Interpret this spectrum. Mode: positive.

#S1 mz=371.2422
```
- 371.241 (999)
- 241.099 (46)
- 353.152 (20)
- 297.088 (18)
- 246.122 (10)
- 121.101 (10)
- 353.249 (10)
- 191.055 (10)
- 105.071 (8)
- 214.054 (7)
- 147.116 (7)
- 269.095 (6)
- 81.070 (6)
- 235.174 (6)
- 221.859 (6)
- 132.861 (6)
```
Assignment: Ion formula probably C18H36NaO6+. Another ion of the same compound would help confirm this. It comes off at 156 s.

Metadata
Organism: Mus musculus
Acquired on: Q Exactive
Preparation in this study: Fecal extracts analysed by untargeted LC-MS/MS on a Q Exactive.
Medium: normal chow diet
Material: feces
Treatment: BSH active (BSH+)
Data set: BSH diet mouse fecal QE
